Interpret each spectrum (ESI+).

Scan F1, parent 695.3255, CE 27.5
61.029 ... 3 (C2H5O2+), 67.055 ... 7 (C5H7+), 79.055 ... 5 (C6H7+), 81.034 ... 6 (C5H5O+), 81.071 ... 7 (C6H9+), 85.029 ... 5 (C4H5O2+)
91.055 ... 7 (C7H7+), 93.070 ... 5 (C7H9+), 95.050 ... 4 (C6H7O+), 95.086 ... 4 (C7H11+), 105.070 ... 4 (C8H9+), 135.117 ... 4 (C10H15+)
147.044 ... 3 (C9H7O2+), 163.111 ... 4 (C11H15O+), 249.110 ... 5 (C12H18NaO4+), 467.190 ... 10 (C21H32NaO10+), 469.205 ... 9 (C21H34NaO10+), 695.324 ... 100 (C33H52NaO14+ (precursor))
Result: Tentative composition C33H52NaO14+.

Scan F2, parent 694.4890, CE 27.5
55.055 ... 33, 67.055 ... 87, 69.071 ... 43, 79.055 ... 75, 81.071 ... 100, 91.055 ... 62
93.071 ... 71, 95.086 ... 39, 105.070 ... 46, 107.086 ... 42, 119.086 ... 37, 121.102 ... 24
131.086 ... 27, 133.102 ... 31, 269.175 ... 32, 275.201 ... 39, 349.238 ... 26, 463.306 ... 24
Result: Fragments with one fitting formula: 133.102 C10H13+, 131.086 C10H11+, 121.102 C9H13+, 119.086 C9H11+, 107.086 C8H11+, 105.070 C8H9+, 95.086 C7H11+, 93.071 C7H9+, 91.055 C7H7+. Often a marker: 91.055 (benzyl or tropylium); isomers are possible.

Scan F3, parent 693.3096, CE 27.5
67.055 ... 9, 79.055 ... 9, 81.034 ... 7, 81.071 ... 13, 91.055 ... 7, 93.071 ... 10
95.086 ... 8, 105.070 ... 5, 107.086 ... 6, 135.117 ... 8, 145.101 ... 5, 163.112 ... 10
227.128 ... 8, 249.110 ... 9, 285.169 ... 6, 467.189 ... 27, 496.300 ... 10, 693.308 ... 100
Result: Fragments with one fitting formula: 163.112 C11H15O+, 145.101 C11H13+, 135.117 C10H15+, 107.086 C8H11+, 105.070 C8H9+, 95.086 C7H11+, 93.071 C7H9+, 91.055 C7H7+. Often a marker: 91.055 (benzyl or tropylium); isomers are possible.

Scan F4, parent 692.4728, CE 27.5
55.055 ... 36 (C4H7+), 67.055 ... 70 (C5H7+), 69.071 ... 48 (C5H9+), 79.055 ... 61 (C6H7+), 81.071 ... 71 (C6H9+), 91.055 ... 56 (C7H7+)
93.070 ... 56 (C7H9+), 95.086 ... 28 (C7H11+), 105.070 ... 37 (C8H9+), 107.086 ... 36 (C8H11+), 109.102 ... 19 (C8H13+), 119.086 ... 29 (C9H11+)
131.086 ... 23 (C10H11+), 133.101 ... 20 (C10H13+), 223.132 ... 19 (C13H19O3+), 291.196 ... 100 (C18H27O3+), 365.232 ... 26 (C21H33O5+), 559.362 ... 33 (C33H51O7+ (C6H15NO2 lost))
Result: C39H66NO9+; most likely C39H62O9 as [M+NH4]+. No structure assigned.

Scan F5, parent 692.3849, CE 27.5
67.055 ... 33 (C5H7+), 79.055 ... 32 (C6H7+), 81.034 ... 94 (C5H5O+), 81.071 ... 35 (C6H9+), 83.086 ... 31 (C6H11+), 85.029 ... 31 (C4H5O2+)
91.055 ... 49 (C7H7+), 95.050 ... 37 (C6H7O+), 105.070 ... 31 (C8H9+), 119.086 ... 28 (C9H11+), 147.117 ... 22 (C11H15+), 193.123 ... 63 (C12H17O2+)
211.133 ... 100 (C12H19O3+), 267.159 ... 39 (C15H23O4+), 285.170 ... 85 (C15H25O5+), 459.274 ... 25, 477.286 ... 24, 495.296 ... 63 (C27H43O8+ (C6H15NO6 lost))
Result: A weak lead: MGDG 24:4;O4, C33H54O14, [M+NH4]+.

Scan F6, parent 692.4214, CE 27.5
55.055 ... 19 (C4H7+), 67.055 ... 75 (C5H7+), 69.071 ... 15 (C5H9+), 71.050 ... 16 (C4H7O+), 79.055 ... 31 (C6H7+), 81.071 ... 100 (C6H9+)
91.055 ... 25 (C7H7+), 93.071 ... 46 (C7H9+), 95.086 ... 19 (C7H11+), 107.086 ... 24 (C8H11+), 109.102 ... 23 (C8H13+), 133.101 ... 17 (C10H13+)
149.133 ... 21 (C11H17+), 229.143 ... 16 (C12H21O4+), 269.175 ... 35 (C15H25O4+), 437.290 ... 37 (C25H41O6+), 463.306 ... 89, 495.341 ... 22
Result: Tentative composition C34H62NO13+.

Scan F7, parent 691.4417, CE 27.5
55.055 ... 33 (C4H7+), 67.055 ... 94 (C5H7+), 69.071 ... 26 (C5H9+), 79.055 ... 65 (C6H7+), 81.034 ... 42 (C5H5O+), 81.071 ... 100 (C6H9+)
83.050 ... 27 (C5H7O+), 91.055 ... 50 (C7H7+), 93.071 ... 67 (C7H9+), 95.086 ... 56 (C7H11+), 105.070 ... 34 (C8H9+), 107.086 ... 41 (C8H11+)
109.102 ... 23 (C8H13+), 119.086 ... 27 (C9H11+), 121.102 ... 32 (C9H13+), 131.086 ... 27 (C10H11+), 269.174 ... 23 (C15H25O4+), 529.389 ... 40 (C33H53O5+ (C6H10O5 lost))
Result: Tentative composition C39H63O10+.

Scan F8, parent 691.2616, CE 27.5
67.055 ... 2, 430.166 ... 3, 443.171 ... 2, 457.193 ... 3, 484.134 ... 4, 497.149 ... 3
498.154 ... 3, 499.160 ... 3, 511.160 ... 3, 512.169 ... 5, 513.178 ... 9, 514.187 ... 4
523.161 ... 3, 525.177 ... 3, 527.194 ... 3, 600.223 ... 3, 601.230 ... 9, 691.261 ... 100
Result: Ranked ion formulas (unconfirmed): C35H39N4O11+ (score 0.15, explains 92%).

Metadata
Organism listed for the study: Saraca dives
Instrument: Q Exactive
Study: Reference metabolome of Saraca dives, several tissues, redundant spectra removed
